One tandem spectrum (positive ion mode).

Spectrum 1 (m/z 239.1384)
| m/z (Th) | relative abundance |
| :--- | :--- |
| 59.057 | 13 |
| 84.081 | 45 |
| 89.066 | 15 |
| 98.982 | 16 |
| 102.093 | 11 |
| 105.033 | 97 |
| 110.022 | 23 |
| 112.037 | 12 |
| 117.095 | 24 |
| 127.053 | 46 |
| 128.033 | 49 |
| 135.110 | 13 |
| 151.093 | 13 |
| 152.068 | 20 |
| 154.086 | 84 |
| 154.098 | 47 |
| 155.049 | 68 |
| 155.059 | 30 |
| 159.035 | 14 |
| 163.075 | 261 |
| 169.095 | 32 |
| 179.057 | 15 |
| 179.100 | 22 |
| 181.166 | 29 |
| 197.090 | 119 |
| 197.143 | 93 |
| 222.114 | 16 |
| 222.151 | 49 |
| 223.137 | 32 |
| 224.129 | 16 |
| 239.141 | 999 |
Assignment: By mass alone: 154.086 C8H12NO2+, 128.033 C5H6NO3+, 84.081 C5H10N+. Possible markers: 84.081 (lysine or pipecolate immonium). Formula: undetermined. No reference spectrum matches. It comes off at 147 s.

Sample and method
Source: Homo sapiens
Study design: Glioblastoma stem-like cells (GSC 8-11) were transduced with lentiviral shRNA against ACADM (two hairpins) or a scrambled control to see how lipid levels change when ACADM is knocked down. Each sample was split into four replicates for lipidomics.
Sample: strain: GSC 8-11; genotype: scrambled shRNA control; material: cultured cells
Data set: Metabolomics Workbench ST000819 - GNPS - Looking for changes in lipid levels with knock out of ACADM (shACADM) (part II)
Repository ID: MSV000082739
